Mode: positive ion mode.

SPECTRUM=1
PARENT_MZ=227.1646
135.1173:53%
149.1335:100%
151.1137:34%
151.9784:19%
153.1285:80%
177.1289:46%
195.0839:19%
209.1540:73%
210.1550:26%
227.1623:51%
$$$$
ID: Composition C13H23O3+; not identified further. Eluted at 5.4 min.

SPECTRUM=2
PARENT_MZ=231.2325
83.0876:52%
97.1024:100% (C7H13+)
111.1173:73% (C8H15+)
125.1317:54% (C9H17+)
139.1462:19%
150.9924:17%
157.1188:18%
190.9727:23%
213.2205:33% (C14H29O+)
218.0705:20%
$$$$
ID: Ion C14H31O2+, likely [M+H]+ of C14H30O2; structure open. Eluted at 5.4 min.
Candidates for C14H30O2 [M+H]+, with the chance of each: gemcadiol, CC(C)(CO)CCCCCCC(C)(C)CO, p=11% | 1,7-tetradecanediol, CCCCCCCC(O)CCCCCCO, p=6% | 2,2,9,9-tetramethyl-undecan-1,10-diol, CC(C)(O)CCCCCCCC(C)(C)CO, p=4% | something else, p=79%

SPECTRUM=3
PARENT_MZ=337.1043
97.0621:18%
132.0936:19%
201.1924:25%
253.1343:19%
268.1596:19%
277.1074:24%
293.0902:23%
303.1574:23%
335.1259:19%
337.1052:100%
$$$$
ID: Ion formula probably C18H18NaO5+. Another ion of the same compound would help confirm this. Much of the strong signal is not assigned to this ion. Eluted at 5.5 min.

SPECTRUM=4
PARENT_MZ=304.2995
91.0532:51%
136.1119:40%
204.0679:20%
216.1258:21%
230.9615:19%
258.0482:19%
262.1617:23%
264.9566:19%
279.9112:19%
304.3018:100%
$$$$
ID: Ion formula probably C21H38N+. A better scan would help confirm this. Much of the strong signal is not assigned to this ion. Eluted at 5.6 min.

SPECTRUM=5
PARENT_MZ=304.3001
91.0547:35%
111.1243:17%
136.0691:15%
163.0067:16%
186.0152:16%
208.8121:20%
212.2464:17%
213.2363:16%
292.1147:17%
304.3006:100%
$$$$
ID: Ion formula probably C21H38N+. A better scan would help confirm this. Much of the strong signal is not assigned to this ion. Eluted at 5.7 min.

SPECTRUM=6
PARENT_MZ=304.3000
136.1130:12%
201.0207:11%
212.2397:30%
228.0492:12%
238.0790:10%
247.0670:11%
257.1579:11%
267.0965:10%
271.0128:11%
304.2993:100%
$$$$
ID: Composition C21H38N+; not identified further. Eluted at 5.7 min.

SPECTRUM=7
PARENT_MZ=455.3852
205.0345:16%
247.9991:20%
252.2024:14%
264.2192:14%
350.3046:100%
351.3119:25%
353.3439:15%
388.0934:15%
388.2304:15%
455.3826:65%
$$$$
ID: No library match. Candidate ion formulas, none certain: C26H51N2O4+, score 0.08. Eluted at 5.7 min.

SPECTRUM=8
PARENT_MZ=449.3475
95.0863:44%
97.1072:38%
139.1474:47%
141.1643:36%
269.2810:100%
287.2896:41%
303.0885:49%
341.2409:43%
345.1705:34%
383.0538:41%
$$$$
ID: Ion formula probably C24H49O7+. Much of the strong signal is not assigned to this ion. Eluted at 5.7 min.

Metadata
Species named by the depositors: Homo sapiens
Mass spectrometer: maXis
Preparation in this study: Products extracted in 50:50 ethanol/water, dried, resuspended with internal standards (fluconazole, amitriptyline); UPLC C18 column, maXis Q-TOF, positive ESI, data-dependent MS/MS, m/z 80-2000.
Study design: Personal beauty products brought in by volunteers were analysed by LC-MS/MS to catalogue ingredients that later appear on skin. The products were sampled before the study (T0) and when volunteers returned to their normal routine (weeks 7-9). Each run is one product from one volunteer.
Method: UPLC-Q-TOF maXis positive mode
Material: personal beauty product
Study: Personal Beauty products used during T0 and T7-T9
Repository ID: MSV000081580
